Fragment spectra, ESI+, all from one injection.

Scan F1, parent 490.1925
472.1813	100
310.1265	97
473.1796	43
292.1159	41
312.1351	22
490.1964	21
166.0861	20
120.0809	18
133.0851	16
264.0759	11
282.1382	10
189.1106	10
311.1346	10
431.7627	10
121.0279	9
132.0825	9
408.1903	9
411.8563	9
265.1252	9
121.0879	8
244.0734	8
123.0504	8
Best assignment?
Ion formula probably C21H32NO12+. Confidence 0.78. Eluted at 32 s.
Peaks: 490.1964 C21H32NO12+ precursor; 472.1813 C21H30NO11+; 408.1903 C17H30NO10+; 311.1346 C12H23O9+; 166.0861 C9H12NO2+; 133.0851 C6H13O3+; 121.0279 C7H5O2+; 120.0809 C8H10N+

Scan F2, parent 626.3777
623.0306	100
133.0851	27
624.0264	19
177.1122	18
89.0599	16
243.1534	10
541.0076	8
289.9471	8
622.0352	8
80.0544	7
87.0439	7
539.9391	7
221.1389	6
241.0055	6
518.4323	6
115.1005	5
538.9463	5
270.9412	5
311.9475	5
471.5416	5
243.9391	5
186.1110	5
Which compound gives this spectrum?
By mass alone: 89.0599 C4H9O2+, 87.0439 C4H7O2+. Often a marker: 89.0599 (polyethylene glycol unit); isomers are possible. Eluted at 212 s.

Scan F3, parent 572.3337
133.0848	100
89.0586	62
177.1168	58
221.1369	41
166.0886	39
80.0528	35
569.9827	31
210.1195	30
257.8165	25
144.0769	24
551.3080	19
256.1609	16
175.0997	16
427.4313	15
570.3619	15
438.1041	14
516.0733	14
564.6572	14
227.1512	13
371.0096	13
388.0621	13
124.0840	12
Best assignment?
By mass alone: 89.0586 C4H9O2+. Often a marker: 89.0586 (polyethylene glycol unit); isomers are possible. Eluted at 227 s.

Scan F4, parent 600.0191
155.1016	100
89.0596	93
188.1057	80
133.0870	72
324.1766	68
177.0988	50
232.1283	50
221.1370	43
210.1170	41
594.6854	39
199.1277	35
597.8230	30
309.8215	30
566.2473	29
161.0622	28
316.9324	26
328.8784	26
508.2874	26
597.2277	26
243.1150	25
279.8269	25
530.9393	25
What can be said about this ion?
By mass alone: 89.0596 C4H9O2+. Often a marker: 89.0596 (polyethylene glycol unit); isomers are possible. Eluted at 229 s.

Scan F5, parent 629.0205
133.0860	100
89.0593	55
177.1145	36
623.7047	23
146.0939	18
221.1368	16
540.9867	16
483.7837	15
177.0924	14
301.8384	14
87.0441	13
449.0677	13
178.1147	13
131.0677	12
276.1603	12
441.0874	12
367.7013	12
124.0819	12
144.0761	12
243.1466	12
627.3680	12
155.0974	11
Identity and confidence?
By mass alone: 144.0761 C5H10N3O2+, 89.0593 C4H9O2+, 87.0441 C4H7O2+. Often a marker: 89.0593 (polyethylene glycol unit); isomers are possible. Eluted at 232 s.

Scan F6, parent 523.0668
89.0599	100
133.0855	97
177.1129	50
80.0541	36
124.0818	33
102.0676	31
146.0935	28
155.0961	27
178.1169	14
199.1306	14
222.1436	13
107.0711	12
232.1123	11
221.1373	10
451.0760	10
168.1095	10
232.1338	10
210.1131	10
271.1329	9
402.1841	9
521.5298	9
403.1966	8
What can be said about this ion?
By mass alone: 107.0711 C4H11O3+, 89.0599 C4H9O2+. Often a marker: 89.0599 (polyethylene glycol unit); isomers are possible. Eluted at 237 s.

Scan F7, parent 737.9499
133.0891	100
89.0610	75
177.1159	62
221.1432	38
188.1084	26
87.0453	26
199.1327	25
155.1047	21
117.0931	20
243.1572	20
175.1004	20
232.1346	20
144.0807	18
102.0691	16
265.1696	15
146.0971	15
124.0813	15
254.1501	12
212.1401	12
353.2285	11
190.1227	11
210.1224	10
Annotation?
By mass alone: 146.0971 C10H12N+, 144.0807 C10H10N+, 89.0610 C4H9O2+, 87.0453 C4H7O2+. Often a marker: 89.0610 (polyethylene glycol unit); isomers are possible. Eluted at 251 s.

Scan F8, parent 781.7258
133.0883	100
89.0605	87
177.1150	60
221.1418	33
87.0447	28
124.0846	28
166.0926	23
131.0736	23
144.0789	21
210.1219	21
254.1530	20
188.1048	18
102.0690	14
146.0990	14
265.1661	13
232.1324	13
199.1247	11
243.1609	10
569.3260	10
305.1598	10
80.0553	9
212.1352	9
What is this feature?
By mass alone: 89.0605 C4H9O2+, 87.0447 C4H7O2+. Often a marker: 89.0605 (polyethylene glycol unit); isomers are possible. Eluted at 254 s.

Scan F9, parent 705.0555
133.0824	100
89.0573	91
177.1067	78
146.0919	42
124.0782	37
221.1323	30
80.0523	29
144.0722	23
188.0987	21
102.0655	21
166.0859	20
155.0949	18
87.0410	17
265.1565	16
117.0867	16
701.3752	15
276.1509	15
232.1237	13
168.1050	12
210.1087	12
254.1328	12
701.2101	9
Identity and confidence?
By mass alone: 146.0919 C5H12N3O2+, 102.0655 C3H8N3O+. Eluted at 264 s.

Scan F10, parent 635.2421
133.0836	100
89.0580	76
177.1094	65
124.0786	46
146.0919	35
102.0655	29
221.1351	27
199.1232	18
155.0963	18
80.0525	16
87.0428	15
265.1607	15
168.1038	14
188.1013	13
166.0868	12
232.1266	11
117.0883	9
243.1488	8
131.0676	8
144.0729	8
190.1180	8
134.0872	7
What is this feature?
By mass alone: 146.0919 C5H12N3O2+, 102.0655 C3H8N3O+. Eluted at 266 s.

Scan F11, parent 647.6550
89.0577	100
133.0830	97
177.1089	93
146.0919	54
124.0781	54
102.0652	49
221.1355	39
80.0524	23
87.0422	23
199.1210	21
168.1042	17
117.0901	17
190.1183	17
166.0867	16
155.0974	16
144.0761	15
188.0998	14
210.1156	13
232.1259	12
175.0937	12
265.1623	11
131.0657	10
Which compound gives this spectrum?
By mass alone: 146.0919 C5H12N3O2+, 144.0761 C5H10N3O2+, 102.0652 C3H8N3O+. Eluted at 266 s.

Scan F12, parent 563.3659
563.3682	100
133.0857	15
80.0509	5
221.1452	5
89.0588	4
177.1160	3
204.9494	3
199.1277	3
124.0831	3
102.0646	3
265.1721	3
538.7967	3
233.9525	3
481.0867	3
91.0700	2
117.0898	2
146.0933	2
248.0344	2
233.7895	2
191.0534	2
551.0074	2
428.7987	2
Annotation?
By mass alone: 89.0588 C4H9O2+, 80.0509 C5H6N+. Often a marker: 89.0588 (polyethylene glycol unit); isomers are possible. Eluted at 275 s.

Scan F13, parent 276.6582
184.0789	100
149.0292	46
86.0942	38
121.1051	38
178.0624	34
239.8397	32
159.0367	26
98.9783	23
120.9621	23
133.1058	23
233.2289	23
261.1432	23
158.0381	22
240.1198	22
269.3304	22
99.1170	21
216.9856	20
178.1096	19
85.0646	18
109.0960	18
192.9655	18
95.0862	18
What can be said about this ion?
Unknown. Eluted at 369 s.

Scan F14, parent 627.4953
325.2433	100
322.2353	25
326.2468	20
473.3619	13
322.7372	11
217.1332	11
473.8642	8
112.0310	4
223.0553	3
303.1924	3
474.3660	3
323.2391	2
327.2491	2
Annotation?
Tentative formulas, best first: C35H67N2O7+ 0.16. Eluted at 376 s.

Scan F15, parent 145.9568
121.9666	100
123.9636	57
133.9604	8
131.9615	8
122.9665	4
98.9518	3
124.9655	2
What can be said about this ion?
Reads as inorganic or metal-containing ion. Confidence 0.80. Eluted at 584 s.

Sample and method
Organism or sample type: Homo sapiens
MS platform: impact
Preparation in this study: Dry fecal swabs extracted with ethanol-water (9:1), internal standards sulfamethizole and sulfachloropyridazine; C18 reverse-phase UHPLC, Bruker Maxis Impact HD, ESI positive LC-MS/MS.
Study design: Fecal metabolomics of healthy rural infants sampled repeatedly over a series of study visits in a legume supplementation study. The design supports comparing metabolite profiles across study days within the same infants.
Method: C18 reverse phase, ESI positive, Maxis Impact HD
Material: feces
Clinical group: healthy
Extract: ethanol-water (9:1)
Time: day 2
Project: Malawi Legume Study
Tags: Stool, metabolomics
